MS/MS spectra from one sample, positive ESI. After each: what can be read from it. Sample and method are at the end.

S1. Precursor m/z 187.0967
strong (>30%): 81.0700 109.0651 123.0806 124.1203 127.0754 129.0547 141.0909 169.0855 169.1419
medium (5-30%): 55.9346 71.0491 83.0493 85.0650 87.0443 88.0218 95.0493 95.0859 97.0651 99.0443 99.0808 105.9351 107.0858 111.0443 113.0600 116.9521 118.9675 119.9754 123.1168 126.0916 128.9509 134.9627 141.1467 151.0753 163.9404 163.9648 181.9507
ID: C9H15O4+; most likely C9H14O4 as [M+H]+. No structure assigned. Confidence 0.83. Elutes at 173 s.
Annotated peaks: 71.0491 = C4H7O+; 81.0700 = C6H9+; 83.0493 = C5H7O+; 85.0650 = C5H9O+; 87.0443 = C4H7O2+; 95.0493 = C6H7O+ (loss of C3H8O3); 95.0859 = C7H11+ (loss of C2H4O4); 97.0651 = C6H9O+ (loss of C3H6O3); 99.0443 = C5H7O2+ (loss of C4H8O2); 99.0808 = C6H11O+ (loss of C3H4O3); 107.0858 = C8H11+ (loss of CH4O4); 109.0651 = C7H9O+ (loss of C2H6O3); 111.0443 = C6H7O2+ (loss of C3H8O2); 113.0600 = C6H9O2+ (loss of C3H6O2); 123.0806 = C8H11O+ (loss of CH2O2 + H2O); 127.0754 = C7H11O2+ (loss of C2H4O2); 129.0547 = C6H9O3+ (loss of C3H6O); 141.0909 = C8H13O2+ (loss of CH2O2); 151.0753 = C9H11O2+ (loss of 2 H2O); 169.0855 = C9H13O3+ (loss of H2O)

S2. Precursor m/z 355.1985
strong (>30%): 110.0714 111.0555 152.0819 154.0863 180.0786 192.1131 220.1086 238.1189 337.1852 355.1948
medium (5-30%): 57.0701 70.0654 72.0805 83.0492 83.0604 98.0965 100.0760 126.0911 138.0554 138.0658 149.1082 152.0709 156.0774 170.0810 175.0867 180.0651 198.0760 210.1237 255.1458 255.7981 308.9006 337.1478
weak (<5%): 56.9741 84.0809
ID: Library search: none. Formula candidates: C16H27N4O5+ (score 0.74, explains 96%). If right, neutral C16H26N4O5, [M+H]+. Assuming C16H27N4O5+: peaks explained: 337.1852 C16H25N4O4+, 255.1458 C11H19N4O3+, 238.1189 C11H16N3O3+, 220.1086 C11H14N3O2+, 210.1237 C10H16N3O2+, 198.0760 C9H12NO4+, 192.1131 C10H14N3O+, 180.0651 C9H10NO3+, 175.0867 C10H11N2O+, 170.0810 C8H12NO3+, 156.0774 C6H10N3O2+, 154.0863 C8H12NO2+, 152.0819 C7H10N3O+, 152.0709 C8H10NO2+, 149.1082 C9H13N2+, 138.0658 C6H8N3O+, 138.0554 C7H8NO2+, 126.0911 C7H12NO+, 111.0555 C5H7N2O+, 110.0714 C5H8N3+, 100.0760 C5H10NO+, 98.0965 C6H12N+, 84.0809 C5H10N+, 83.0604 C4H7N2+, 83.0492 C5H7O+, 72.0805 C4H10N+, 70.0654 C4H8N+, 57.0701 C4H9+. Elutes at 169 s.

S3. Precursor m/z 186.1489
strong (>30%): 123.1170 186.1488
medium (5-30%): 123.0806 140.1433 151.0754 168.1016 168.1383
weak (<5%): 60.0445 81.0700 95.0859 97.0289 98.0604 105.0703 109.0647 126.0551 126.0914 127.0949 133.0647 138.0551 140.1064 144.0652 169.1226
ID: C10H20NO2+; most likely C10H19NO2 as [M+H]+. No structure assigned. Confidence 0.86. Elutes at 175 s.
Annotated peaks: 81.0700 = C6H9+; 95.0859 = C7H11+ (loss of C3H9NO2); 105.0703 = C8H9+ (loss of C2H11NO2); 123.0806 = C8H11O+ (loss of C2H9NO); 123.1170 = C9H15+ (loss of CH5NO2); 126.0914 = C7H12NO+ (loss of C3H8O); 140.1433 = C9H18N+ (loss of CH2O2); 168.1383 = C10H18NO+ (loss of H2O); 186.1488 = precursor

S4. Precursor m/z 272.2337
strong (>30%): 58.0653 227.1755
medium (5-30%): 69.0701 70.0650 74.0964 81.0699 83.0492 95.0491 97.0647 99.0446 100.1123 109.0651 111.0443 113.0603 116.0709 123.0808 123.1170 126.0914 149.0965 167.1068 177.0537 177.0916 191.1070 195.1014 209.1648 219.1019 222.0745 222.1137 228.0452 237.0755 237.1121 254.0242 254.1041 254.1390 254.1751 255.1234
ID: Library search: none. Formula candidates: C14H30N3O2+ (score 0.21, explains 71%). Losses from the precursor: C2H7N to 227.1755. By mass alone: 123.1170 C9H15+, 116.0709 C5H10NO2+, 113.0603 C6H9O2+, 100.1123 C6H14N+, 99.0446 C5H7O2+, 81.0699 C6H9+, 74.0964 C4H12N+, 70.0650 C4H8N+, 69.0701 C5H9+, 58.0653 C3H8N+. Elutes at 184 s.

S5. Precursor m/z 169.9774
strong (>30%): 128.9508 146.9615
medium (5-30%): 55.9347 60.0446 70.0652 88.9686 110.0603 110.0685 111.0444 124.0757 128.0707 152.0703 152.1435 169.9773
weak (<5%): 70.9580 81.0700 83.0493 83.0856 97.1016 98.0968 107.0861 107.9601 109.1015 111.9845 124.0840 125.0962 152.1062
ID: Likely inorganic or metal-containing ion. Confidence 0.80. Elutes at 177 s.

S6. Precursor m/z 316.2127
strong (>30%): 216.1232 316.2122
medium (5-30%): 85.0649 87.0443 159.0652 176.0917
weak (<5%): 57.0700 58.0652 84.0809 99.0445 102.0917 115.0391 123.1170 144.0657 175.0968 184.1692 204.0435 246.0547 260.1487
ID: [M+H]+ of C16H29NO5; best candidate, uncertain: COC(=O)CCC(=O)OCCN1C(C)(C)CC(O)CC1(C)C. Confidence 0.64. Elutes at 170 s.
Annotated peaks: 84.0809 = C5H10N+; 85.0649 = C5H9O+; 87.0443 = C4H7O2+; 102.0917 = C5H12NO+; 115.0391 = C5H7O3+; 123.1170 = C9H15+; 159.0652 = C7H11O4+; 175.0968 = C8H15O4+; 176.0917 = C7H14NO4+; 216.1232 = C10H18NO4+; 316.2122 = precursor
Ranked candidates for C16H29NO5 [M+H]+: 0.64 COC(=O)CCC(=O)OCCN1C(C)(C)CC(O)CC1(C)C; 0.06 C=C(CC(=O)OC)OOCCN1C(C)(C)CC(O)CC1(C)C; 0.03 COC(=O)CCC(=O)OCCN1C(C)(C)CCC(O)C1(C)C; 0.27 something else

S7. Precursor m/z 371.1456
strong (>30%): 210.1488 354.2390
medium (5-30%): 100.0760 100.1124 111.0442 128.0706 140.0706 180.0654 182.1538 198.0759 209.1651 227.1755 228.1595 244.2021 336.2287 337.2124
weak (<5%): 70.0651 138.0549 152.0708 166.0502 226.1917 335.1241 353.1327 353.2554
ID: Ion formula probably C16H23N2O8+. This scan alone may not settle the call. Confidence 0.85. Elutes at 182 s.
Annotated peaks: 100.0760 = C5H10NO+; 100.1124 = C6H14N+; 111.0442 = C6H7O2+; 128.0706 = C6H10NO2+; 140.0706 = C7H10NO2+; 180.0654 = C9H10NO3+; 182.1538 = C11H20NO+; 198.0759 = C9H12NO4+; 209.1651 = C12H21N2O+; 210.1488 = C12H20NO2+

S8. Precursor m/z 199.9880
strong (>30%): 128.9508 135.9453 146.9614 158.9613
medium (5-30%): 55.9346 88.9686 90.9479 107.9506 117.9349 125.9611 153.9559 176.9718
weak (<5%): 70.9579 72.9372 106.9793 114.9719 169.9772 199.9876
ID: Likely inorganic or metal-containing ion. Confidence 0.80. Elutes at 187 s.

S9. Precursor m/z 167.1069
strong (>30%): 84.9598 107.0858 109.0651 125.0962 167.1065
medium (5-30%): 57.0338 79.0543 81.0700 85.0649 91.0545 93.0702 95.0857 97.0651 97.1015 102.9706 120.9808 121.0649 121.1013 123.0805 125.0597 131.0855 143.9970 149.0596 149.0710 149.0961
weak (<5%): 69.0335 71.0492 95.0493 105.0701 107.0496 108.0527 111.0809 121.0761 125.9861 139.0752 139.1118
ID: C10H15O2+; most likely C10H14O2 as [M+H]+. No structure assigned. Confidence 0.83. Elutes at 180 s.
Annotated peaks: 57.0338 = C3H5O+; 71.0492 = C4H7O+ (loss of C6H8O); 79.0543 = C6H7+ (loss of C4H8O2); 81.0700 = C6H9+ (loss of C4H6O2); 85.0649 = C5H9O+ (loss of C5H6O); 91.0545 = C7H7+ (loss of C3H8O2); 93.0702 = C7H9+ (loss of C3H6O2); 95.0857 = C7H11+ (loss of C3H4O2); 97.0651 = C6H9O+ (loss of C4H6O); 97.1015 = C7H13+ (loss of C3H2O2); 105.0701 = C8H9+ (loss of C2H6O2); 107.0496 = C7H7O+ (loss of C3H8O); 107.0858 = C8H11+ (loss of C2H4O2); 109.0651 = C7H9O+ (loss of C3H6O); 121.0649 = C8H9O+ (loss of C2H6O); 121.1013 = C9H13+ (loss of CH2O2); 123.0805 = C8H11O+ (loss of C2H4O); 125.0597 = C7H9O2+ (loss of C3H6); 125.0962 = C8H13O+ (loss of C2H2O); 131.0855 = C10H11+ (loss of 2 H2O); 139.1118 = C9H15O+ (loss of CO); 149.0961 = C10H13O+ (loss of H2O); 167.1065 = precursor

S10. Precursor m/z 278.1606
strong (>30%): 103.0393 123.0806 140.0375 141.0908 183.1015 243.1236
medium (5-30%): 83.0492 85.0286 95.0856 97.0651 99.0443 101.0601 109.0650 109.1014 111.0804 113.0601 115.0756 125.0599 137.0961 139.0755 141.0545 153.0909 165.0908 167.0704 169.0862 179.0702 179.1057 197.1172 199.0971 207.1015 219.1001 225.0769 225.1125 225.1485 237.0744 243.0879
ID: C12H24NO6+; most likely C12H20O6 as [M+NH4]+. No structure assigned. Confidence 0.85. Elutes at 186 s.
Annotated peaks: 83.0492 = C5H7O+; 85.0286 = C4H5O2+; 95.0856 = C7H11+; 97.0651 = C6H9O+; 99.0443 = C5H7O2+; 101.0601 = C5H9O2+; 103.0393 = C4H7O3+; 109.0650 = C7H9O+; 109.1014 = C8H13+; 111.0804 = C7H11O+; 113.0601 = C6H9O2+; 115.0756 = C6H11O2+; 123.0806 = C8H11O+; 125.0599 = C7H9O2+; 137.0961 = C9H13O+; 139.0755 = C8H11O2+; 141.0545 = C7H9O3+; 141.0908 = C8H13O2+; 153.0909 = C9H13O2+; 165.0908 = C10H13O2+; 167.0704 = C9H11O3+; 169.0862 = C9H13O3+; 179.0702 = C10H11O3+ (loss of C2H13NO3); 179.1057 = C11H15O2+ (loss of CH9NO4); 183.1015 = C10H15O3+ (loss of C2H9NO3); 197.1172 = C11H17O3+ (loss of CH7NO3); 199.0971 = C10H15O4+ (loss of C2H9NO2); 207.1015 = C12H15O3+ (loss of H9NO3); 225.1125 = C12H17O4+ (loss of 2 H2O + NH3); 243.1236 = C12H19O5+ (loss of H2O + NH3)

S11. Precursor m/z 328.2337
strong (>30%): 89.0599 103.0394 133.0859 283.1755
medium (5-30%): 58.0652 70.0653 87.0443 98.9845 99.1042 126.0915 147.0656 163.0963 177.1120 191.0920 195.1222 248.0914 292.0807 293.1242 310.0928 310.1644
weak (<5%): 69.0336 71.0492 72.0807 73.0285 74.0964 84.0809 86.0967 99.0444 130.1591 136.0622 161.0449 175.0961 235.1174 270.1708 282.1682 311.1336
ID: C14H34NO7+; most likely C14H30O7 as [M+NH4]+. No structure assigned. Confidence 0.84. Elutes at 176 s.
Annotated peaks: 71.0492 = C4H7O+; 73.0285 = C3H5O2+; 87.0443 = C4H7O2+; 89.0599 = C4H9O2+; 103.0394 = C4H7O3+; 133.0859 = C6H13O3+; 147.0656 = C6H11O4+; 163.0963 = C7H15O4+; 177.1120 = C8H17O4+; 195.1222 = C8H19O5+; 283.1755 = C12H27O7+ (loss of C2H7N)
Ranked candidates for C14H30O7 [M+NH4]+: 0.38 CCOCCOCCOCCOCCOCCOCCO; 0.04 CCC(O)COCCOCCOCCOCCOCCO; 0.58 something else

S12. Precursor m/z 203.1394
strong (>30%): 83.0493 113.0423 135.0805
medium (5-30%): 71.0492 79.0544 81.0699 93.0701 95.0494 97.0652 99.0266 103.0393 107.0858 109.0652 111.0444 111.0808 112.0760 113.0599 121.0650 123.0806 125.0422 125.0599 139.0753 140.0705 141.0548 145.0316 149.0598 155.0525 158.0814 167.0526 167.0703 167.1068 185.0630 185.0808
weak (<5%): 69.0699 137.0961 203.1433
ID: Ion formula probably C9H19N2O3+. Confidence 0.61. Elutes at 172 s.
Annotated peaks: 69.0699 = C5H9+; 71.0492 = C4H7O+; 79.0544 = C6H7+; 81.0699 = C6H9+; 83.0493 = C5H7O+; 93.0701 = C7H9+; 95.0494 = C6H7O+; 97.0652 = C6H9O+; 103.0393 = C4H7O3+; 107.0858 = C8H11+ (loss of CH8N2O3); 109.0652 = C7H9O+ (loss of C2H10N2O2); 111.0444 = C6H7O2+ (loss of C3H12N2O); 111.0808 = C7H11O+ (loss of C2H8N2O2); 112.0760 = C6H10NO+ (loss of C3H9NO2); 113.0599 = C6H9O2+ (loss of C3H10N2O); 121.0650 = C8H9O+ (loss of CH10N2O2); 123.0806 = C8H11O+ (loss of CH8N2O2); 125.0599 = C7H9O2+ (loss of C2H10N2O); 139.0753 = C8H11O2+ (loss of CH8N2O); 140.0705 = C7H10NO2+ (loss of C2H9NO); 158.0814 = C7H12NO3+ (loss of C2H7N)

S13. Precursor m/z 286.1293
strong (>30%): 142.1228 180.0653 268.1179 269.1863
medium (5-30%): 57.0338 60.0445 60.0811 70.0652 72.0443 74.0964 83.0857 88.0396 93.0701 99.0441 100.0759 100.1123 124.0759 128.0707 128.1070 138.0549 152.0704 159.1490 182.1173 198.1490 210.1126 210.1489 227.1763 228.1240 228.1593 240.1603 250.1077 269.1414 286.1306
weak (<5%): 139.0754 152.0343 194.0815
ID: C13H20NO6+; most likely C13H19NO6 as [M+H]+. No structure assigned. This scan alone may not settle the call. Confidence 0.86. Elutes at 180 s.
Annotated peaks: 57.0338 = C3H5O+; 60.0445 = C2H6NO+; 60.0811 = C3H10N+; 70.0652 = C4H8N+; 72.0443 = C3H6NO+; 74.0964 = C4H12N+; 83.0857 = C6H11+; 88.0396 = C3H6NO2+; 93.0701 = C7H9+; 99.0441 = C5H7O2+; 100.0759 = C5H10NO+; 100.1123 = C6H14N+; 124.0759 = C7H10NO+; 128.0707 = C6H10NO2+; 128.1070 = C7H14NO+; 138.0549 = C7H8NO2+; 139.0754 = C8H11O2+; 142.1228 = C8H16NO+; 152.0343 = C7H6NO3+; 152.0704 = C8H10NO2+; 180.0653 = C9H10NO3+; 182.1173 = C10H16NO2+; 194.0815 = C10H12NO3+ (loss of C3H8O3); 198.1490 = C11H20NO2+ (loss of C2O4); 210.1126 = C11H16NO3+ (loss of C2H4O3); 228.1240 = C11H18NO4+ (loss of C2H2O2); 250.1077 = C13H16NO4+ (loss of 2 H2O); 268.1179 = C13H18NO5+ (loss of H2O); 286.1306 = precursor

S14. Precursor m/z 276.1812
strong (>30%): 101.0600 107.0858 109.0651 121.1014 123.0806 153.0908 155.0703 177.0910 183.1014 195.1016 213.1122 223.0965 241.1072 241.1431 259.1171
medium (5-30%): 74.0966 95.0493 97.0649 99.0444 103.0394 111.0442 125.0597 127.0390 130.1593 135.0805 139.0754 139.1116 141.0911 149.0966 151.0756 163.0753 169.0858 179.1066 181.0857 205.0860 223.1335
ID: Ion formula probably C13H26NO5+. Confidence 0.61. Elutes at 190 s.
Annotated peaks: 95.0493 = C6H7O+; 97.0649 = C6H9O+; 99.0444 = C5H7O2+; 101.0600 = C5H9O2+; 103.0394 = C4H7O3+; 107.0858 = C8H11+; 109.0651 = C7H9O+; 111.0442 = C6H7O2+; 121.1014 = C9H13+; 123.0806 = C8H11O+; 125.0597 = C7H9O2+; 127.0390 = C6H7O3+; 135.0805 = C9H11O+; 139.0754 = C8H11O2+; 139.1116 = C9H15O+; 141.0911 = C8H13O2+; 149.0966 = C10H13O+; 151.0756 = C9H11O2+; 163.0753 = C10H11O2+; 177.0910 = C11H13O2+ (loss of C2H13NO3); 179.1066 = C11H15O2+ (loss of C2H11NO3); 181.0857 = C10H13O3+ (loss of C3H13NO2); 183.1014 = C10H15O3+ (loss of C3H11NO2); 195.1016 = C11H15O3+ (loss of C2H11NO2); 213.1122 = C11H17O4+ (loss of C2H9NO); 223.1335 = C13H19O3+ (loss of 2 H2O + NH3); 241.1431 = C13H21O4+ (loss of H2O + NH3)

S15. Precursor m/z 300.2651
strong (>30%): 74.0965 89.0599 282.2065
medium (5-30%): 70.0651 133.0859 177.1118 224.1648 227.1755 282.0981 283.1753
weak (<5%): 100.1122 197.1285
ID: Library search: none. No formula scored well. By mass alone: 89.0599 C4H9O2+, 74.0965 C4H12N+, 70.0651 C4H8N+. Elutes at 183 s.

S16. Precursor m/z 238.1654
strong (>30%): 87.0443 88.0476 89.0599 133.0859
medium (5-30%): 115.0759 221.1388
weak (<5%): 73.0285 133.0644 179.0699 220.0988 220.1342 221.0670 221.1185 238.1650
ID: [M+NH4]+ of C10H20O5; best candidate, uncertain: 15-Crown-5, C1COCCOCCOCCOCCO1. Class: Organooxygen compounds. Confidence 0.61. Elutes at 189 s.
Annotated peaks: 87.0443 = C4H7O2+; 89.0599 = C4H9O2+; 115.0759 = C6H11O2+; 133.0859 = C6H13O3+; 221.1388 = C10H21O5+ (loss of NH3); 238.1650 = precursor
Ranked candidates: 0.61 15-Crown-5, C1COCCOCCOCCOCCO1 as [M+NH4]+; 0.07 2-[2-[2-(2-ethenoxyethoxy)ethoxy]ethoxy]ethanol, C=COCCOCCOCCOCCO as [M+NH4]+; 0.04 2-[2-[2-[2-(2-aminoethoxy)ethoxy]ethoxy]ethoxy]ethanol, NCCOCCOCCOCCOCCO as [M+H]+; 0.28 something else

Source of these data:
Organism listed for the study: Cyanobacteria
Instrument: Q Exactive
Study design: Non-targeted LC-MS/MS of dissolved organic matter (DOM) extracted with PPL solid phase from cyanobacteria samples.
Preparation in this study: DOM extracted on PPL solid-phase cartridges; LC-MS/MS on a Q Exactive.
Material: dissolved organic matter PPL extract
Extract: PPL solid phase extraction
Title: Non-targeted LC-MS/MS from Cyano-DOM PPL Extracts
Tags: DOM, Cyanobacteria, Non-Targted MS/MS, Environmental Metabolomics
